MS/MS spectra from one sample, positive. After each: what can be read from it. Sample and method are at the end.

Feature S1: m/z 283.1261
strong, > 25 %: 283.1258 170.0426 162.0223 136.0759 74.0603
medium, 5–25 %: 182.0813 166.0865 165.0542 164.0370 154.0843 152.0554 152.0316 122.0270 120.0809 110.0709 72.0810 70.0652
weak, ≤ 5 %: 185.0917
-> C11H20N2NaO5+; most likely C11H20N2O5 as [M+Na]+. No structure assigned. Another ion of the same compound would help confirm this. Elutes at 43 s.
Assigned peaks: m/z 70.0652 C4H8N+ | m/z 72.0810 C4H10N+ | m/z 74.0603 C3H8NO+ | m/z 120.0809 C8H10N+ | m/z 136.0759 C8H10NO+ | m/z 152.0316 C5H7NNaO3+ | m/z 152.0554 C4H10NO5+ | m/z 154.0843 C6H13NNaO2+ | m/z 165.0542 C9H9O3+ | m/z 166.0865 C9H12NO2+ | m/z 170.0426 C5H9NNaO4+ | m/z 182.0813 C9H12NO3+ | m/z 185.0917 C8H13N2O3+ (loss of C3H7NaO2) | m/z 283.1258 C11H20N2NaO5+ precursor

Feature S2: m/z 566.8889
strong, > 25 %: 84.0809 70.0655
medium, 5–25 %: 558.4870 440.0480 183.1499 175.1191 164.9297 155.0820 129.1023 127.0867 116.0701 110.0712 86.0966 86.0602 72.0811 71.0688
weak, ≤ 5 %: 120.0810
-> Likely inorganic or metal-containing ion. This scan alone may not settle the call. Elutes at 38 s.

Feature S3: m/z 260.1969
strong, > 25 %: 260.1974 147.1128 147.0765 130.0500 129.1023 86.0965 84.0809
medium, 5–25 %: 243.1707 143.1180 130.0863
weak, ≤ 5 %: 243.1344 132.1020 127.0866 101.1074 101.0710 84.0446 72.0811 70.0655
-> [M+H]+ of C12H25N3O3; probably H-Lys-Leu-OH, CC(C)CC(NC(=O)C(N)CCCCN)C(=O)O or a near isomer. Elutes at 39 s.
Assigned peaks: m/z 70.0655 C4H8N+ | m/z 84.0446 C4H6NO+ | m/z 84.0809 C5H10N+ | m/z 86.0965 C5H12N+ | m/z 101.1074 C5H13N2+ | m/z 129.1023 C6H13N2O+ | m/z 130.0500 C5H8NO3+ | m/z 130.0863 C6H12NO2+ | m/z 143.1180 C7H15N2O+ | m/z 147.0765 C5H11N2O3+ | m/z 147.1128 C6H15N2O2+ | m/z 243.1707 C12H23N2O3+ (loss of NH3) | m/z 260.1974 C12H26N3O3+ precursor
Chance of each structure for C12H25N3O3 [M+H]+: 0.09 Lysyl-Isoleucine, CCC(C)C(NC(=O)C(N)CCCCN)C(=O)O | 0.05 isoleucyl-lysine, CCC(C)C(N)C(=O)NC(CCCCN)C(=O)O | 0.05 H-Lys-Leu-OH, CC(C)CC(NC(=O)C(N)CCCCN)C(=O)O | 0.03 6-amino-2-(2-aminohexanoylamino)hexanoic acid, CCCCC(N)C(=O)NC(CCCCN)C(=O)O | 0.78 none of these

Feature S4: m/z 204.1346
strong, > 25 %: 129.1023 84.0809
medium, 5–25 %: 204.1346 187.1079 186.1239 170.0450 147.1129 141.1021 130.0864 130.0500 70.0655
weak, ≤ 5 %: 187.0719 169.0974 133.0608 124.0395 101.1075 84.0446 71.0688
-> [M+H]+ of C8H17N3O3; a weak lead is GK dipeptide, NCCCCC(NC(=O)CN)C(=O)O or something close to it. Elutes at 37 s.
Assigned peaks: m/z 70.0655 C4H8N+ | m/z 84.0446 C4H6NO+ | m/z 84.0809 C5H10N+ | m/z 101.1075 C5H13N2+ | m/z 129.1023 C6H13N2O+ (loss of C2H5NO2) | m/z 130.0500 C5H8NO3+ (loss of C3H10N2) | m/z 130.0864 C6H12NO2+ (loss of C2H6N2O) | m/z 141.1021 C7H13N2O+ (loss of CH5NO2) | m/z 147.1129 C6H15N2O2+ (loss of C2H3NO) | m/z 186.1239 C8H16N3O2+ (loss of H2O) | m/z 187.1079 C8H15N2O3+ (loss of NH3) | m/z 204.1346 C8H18N3O3+ precursor
Chance of each structure for C8H17N3O3 [M+H]+: 0.50 GK dipeptide, NCCCCC(NC(=O)CN)C(=O)O | 0.10 lysylglycine, NCCCCC(N)C(=O)NCC(=O)O | 0.40 none of these

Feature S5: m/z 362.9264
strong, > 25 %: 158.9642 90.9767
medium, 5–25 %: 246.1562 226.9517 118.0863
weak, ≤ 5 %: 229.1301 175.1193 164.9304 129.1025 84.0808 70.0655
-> Likely inorganic or metal-containing ion. Elutes at 37 s.

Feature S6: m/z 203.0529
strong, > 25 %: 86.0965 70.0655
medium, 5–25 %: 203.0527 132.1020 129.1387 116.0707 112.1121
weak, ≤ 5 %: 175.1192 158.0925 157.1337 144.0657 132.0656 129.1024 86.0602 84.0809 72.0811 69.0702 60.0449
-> No formula scored well. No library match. Elutes at 38 s.

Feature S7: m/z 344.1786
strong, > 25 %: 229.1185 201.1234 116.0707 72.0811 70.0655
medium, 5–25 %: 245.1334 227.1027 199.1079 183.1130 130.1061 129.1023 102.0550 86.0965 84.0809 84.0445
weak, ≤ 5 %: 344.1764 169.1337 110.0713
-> Small ions: 129.1023 C6H13N2O+, 116.0707 C5H10NO2+, 102.0550 C4H8NO2+, 86.0965 C5H12N+, 84.0809 C5H10N+, 84.0445 C4H6NO+, 72.0811 C4H10N+, 70.0655 C4H8N+. Commonly read as 70.0655 (proline immonium), though other structures fit. No formula scored well. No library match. Elutes at 39 s.

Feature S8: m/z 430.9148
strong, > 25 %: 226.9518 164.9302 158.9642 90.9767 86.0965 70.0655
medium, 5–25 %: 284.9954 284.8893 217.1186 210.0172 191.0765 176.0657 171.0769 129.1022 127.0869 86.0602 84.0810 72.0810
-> Reads as salt cluster ion (C6H6O12Na7+). This scan alone may not settle the call. Elutes at 38 s.

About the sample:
Sample origin: Bacteroides thetaiotaomicron
Mass spectrometer: Q Exactive
Study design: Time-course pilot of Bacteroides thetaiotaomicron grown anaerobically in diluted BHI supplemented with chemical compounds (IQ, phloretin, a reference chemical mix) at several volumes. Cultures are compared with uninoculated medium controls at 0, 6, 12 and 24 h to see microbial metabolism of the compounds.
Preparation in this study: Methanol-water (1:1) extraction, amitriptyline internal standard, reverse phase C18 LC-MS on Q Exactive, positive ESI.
Sample: dose: 20 uL; time: 24 h; method: C18 reverse phase, positive ESI, Q Exactive; strain: VPI-5482; material: culture supernatant; extract: methanol-water (1:1); treatment: none (BHI only); medium: diluted BHI; setting: anaerobic
Dataset: Bacteroides thetaiotaomicron
Accession: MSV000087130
